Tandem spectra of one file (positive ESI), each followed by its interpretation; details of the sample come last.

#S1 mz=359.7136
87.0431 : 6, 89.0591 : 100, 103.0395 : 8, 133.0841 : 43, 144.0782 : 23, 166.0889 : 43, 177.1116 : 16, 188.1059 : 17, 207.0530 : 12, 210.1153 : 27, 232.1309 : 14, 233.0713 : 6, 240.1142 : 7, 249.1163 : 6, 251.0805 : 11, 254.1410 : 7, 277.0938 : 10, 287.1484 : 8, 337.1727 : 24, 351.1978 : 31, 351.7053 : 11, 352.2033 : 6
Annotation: Low-mass fragments fit 89.0591 C4H9O2+, 87.0431 C4H7O2+. Commonly read as 89.0591 (polyethylene glycol unit), though other structures fit. No confident formula. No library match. RT 191 s.

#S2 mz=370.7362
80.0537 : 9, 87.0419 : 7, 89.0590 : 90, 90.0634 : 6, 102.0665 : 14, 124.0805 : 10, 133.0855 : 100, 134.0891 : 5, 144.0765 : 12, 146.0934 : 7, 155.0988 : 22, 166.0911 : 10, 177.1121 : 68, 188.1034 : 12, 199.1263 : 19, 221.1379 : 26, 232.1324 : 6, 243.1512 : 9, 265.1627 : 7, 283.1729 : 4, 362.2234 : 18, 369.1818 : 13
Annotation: Low-mass fragments fit 133.0855 C6H13O3+, 89.0590 C4H9O2+. Commonly read as 133.0855 (polyethylene glycol unit), 89.0590 (polyethylene glycol unit), though other structures fit. No confident formula. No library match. RT 192 s.

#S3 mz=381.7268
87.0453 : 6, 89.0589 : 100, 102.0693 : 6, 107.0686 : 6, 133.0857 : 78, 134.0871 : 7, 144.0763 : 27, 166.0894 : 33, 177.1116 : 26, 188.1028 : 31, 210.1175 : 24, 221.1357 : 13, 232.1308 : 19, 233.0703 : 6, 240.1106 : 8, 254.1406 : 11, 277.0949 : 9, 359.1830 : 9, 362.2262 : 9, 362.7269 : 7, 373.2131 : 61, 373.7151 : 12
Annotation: Low-mass fragments fit 144.0763 C5H10N3O2+, 133.0857 C6H13O3+, 89.0589 C4H9O2+. Commonly read as 133.0857 (polyethylene glycol unit), 89.0589 (polyethylene glycol unit), though other structures fit. No confident formula. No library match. RT 192 s.

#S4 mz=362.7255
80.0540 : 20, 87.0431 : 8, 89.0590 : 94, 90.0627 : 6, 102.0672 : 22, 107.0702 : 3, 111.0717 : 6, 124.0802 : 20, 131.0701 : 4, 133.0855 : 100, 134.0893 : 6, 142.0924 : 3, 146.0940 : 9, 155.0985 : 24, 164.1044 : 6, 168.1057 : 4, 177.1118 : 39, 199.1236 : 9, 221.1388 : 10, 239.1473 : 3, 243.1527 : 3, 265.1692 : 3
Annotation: Low-mass fragments fit 133.0855 C6H13O3+, 89.0590 C4H9O2+, 87.0431 C4H7O2+. Commonly read as 133.0855 (polyethylene glycol unit), 89.0590 (polyethylene glycol unit), though other structures fit. No confident formula. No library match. RT 192 s.

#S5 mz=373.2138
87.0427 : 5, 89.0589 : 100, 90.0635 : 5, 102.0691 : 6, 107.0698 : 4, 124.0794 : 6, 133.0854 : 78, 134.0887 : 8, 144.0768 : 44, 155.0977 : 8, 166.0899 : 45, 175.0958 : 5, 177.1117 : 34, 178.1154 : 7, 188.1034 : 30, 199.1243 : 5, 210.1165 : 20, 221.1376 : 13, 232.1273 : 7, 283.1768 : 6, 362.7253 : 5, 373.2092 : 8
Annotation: Reads as magnesium adduct ion (MgC11H33N4O8+). RT 193 s.

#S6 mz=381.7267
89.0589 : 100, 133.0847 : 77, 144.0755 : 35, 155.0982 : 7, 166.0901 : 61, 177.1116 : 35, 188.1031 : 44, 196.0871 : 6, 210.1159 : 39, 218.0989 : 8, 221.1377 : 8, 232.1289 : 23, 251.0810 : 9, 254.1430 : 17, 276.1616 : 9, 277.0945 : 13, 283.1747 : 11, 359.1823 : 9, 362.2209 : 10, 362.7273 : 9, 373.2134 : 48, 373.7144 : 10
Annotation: Low-mass fragments fit 144.0755 C5H10N3O2+, 89.0589 C4H9O2+. Commonly read as 89.0589 (polyethylene glycol unit), though other structures fit. No confident formula. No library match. RT 193 s.

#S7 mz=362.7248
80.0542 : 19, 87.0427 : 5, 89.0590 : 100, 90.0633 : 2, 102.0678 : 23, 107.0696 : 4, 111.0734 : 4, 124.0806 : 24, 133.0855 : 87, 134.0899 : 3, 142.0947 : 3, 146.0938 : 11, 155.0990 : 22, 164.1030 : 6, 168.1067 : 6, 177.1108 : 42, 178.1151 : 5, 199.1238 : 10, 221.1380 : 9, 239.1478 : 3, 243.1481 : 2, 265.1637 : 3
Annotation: Low-mass fragments fit 133.0855 C6H13O3+, 89.0590 C4H9O2+. Commonly read as 133.0855 (polyethylene glycol unit), 89.0590 (polyethylene glycol unit), though other structures fit. No confident formula. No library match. RT 193 s.

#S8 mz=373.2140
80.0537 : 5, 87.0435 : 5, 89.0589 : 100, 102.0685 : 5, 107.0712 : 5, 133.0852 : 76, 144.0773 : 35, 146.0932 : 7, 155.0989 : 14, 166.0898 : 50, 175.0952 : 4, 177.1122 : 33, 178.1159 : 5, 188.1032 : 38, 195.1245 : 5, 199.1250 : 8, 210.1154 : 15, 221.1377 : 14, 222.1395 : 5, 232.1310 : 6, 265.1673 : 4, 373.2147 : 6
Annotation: Reads as magnesium adduct ion (MgC11H33N4O8+). RT 194 s.

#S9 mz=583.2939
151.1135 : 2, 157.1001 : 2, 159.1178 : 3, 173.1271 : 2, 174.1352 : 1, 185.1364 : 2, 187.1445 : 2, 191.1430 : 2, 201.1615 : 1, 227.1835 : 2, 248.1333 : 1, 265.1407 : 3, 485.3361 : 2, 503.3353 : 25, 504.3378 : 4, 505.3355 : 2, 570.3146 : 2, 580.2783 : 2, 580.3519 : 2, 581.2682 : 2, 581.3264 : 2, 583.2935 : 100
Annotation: Mass differences fit SO3 to 503.3353. Low-mass fragments fit 157.1001 C12H13+. No confident formula. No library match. RT 197 s.

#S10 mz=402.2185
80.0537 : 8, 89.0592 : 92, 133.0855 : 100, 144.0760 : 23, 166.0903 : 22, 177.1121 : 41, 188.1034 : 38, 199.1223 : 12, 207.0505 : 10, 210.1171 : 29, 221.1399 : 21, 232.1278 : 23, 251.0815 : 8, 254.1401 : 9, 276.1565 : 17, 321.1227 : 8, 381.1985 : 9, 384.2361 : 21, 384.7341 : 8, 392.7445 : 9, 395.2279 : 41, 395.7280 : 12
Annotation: Reads as magnesium adduct ion (MgC12H34N4O9+). RT 197 s.

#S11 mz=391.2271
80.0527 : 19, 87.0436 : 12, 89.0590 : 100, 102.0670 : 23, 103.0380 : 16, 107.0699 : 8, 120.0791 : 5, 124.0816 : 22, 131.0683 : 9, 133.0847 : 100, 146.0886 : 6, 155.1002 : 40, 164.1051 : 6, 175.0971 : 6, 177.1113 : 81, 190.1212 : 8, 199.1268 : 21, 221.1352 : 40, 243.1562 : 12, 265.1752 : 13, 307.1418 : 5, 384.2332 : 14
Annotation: Reads as magnesium adduct ion (MgC14H36N2O7Na+). RT 197 s.

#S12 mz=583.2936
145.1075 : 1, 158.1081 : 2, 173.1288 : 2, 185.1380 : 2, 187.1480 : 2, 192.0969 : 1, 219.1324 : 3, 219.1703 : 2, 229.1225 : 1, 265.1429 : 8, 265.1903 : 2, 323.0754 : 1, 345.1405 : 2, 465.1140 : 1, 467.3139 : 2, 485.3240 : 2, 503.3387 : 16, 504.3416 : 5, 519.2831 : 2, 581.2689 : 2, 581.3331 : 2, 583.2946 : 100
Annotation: Low-mass fragments fit 145.1075 C5H13N4O+. No confident formula. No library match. RT 197 s.

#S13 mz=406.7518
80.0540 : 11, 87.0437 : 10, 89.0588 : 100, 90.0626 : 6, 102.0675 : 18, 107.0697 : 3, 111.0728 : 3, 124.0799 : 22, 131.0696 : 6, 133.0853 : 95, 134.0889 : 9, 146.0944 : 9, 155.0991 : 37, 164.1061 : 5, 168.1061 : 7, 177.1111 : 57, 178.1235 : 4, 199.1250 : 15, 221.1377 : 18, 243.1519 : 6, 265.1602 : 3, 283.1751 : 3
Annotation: Low-mass fragments fit 133.0853 C6H13O3+, 131.0696 C6H11O3+, 89.0588 C4H9O2+, 87.0437 C4H7O2+. Commonly read as 133.0853 (polyethylene glycol unit), 89.0588 (polyethylene glycol unit), though other structures fit. No confident formula. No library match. RT 198 s.

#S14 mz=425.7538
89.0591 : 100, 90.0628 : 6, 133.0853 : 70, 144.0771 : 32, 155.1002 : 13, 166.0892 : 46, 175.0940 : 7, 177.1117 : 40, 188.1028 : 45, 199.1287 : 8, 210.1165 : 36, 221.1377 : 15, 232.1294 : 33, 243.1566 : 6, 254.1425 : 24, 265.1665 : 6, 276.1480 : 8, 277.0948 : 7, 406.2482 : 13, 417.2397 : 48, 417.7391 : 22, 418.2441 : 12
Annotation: Low-mass fragments fit 133.0853 C6H13O3+, 89.0591 C4H9O2+. Commonly read as 133.0853 (polyethylene glycol unit), 89.0591 (polyethylene glycol unit), though other structures fit. No confident formula. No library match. RT 199 s.

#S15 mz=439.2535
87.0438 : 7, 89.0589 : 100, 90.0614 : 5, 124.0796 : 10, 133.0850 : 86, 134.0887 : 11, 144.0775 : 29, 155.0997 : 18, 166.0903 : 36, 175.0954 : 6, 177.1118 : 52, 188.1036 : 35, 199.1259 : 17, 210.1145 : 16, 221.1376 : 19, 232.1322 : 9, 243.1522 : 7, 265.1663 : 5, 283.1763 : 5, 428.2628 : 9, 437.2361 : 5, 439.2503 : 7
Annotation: Tentative composition C20H39O10+. A better scan would help confirm this. RT 202 s.
Peaks:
  87.0438: C4H7O2+
  89.0589: C4H9O2+
  133.0850: C6H13O3+
  175.0954: C8H15O4+
  177.1118: C8H17O4+
  221.1376: C10H21O5+
  439.2503: C20H39O10+ precursor

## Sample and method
Sample origin: Homo sapiens
Acquired on: maXis
Study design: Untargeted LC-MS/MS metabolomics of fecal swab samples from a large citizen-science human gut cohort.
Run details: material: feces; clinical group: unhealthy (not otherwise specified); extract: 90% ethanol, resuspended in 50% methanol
Project: AmericanGut3K dataset
Tags: Fecal
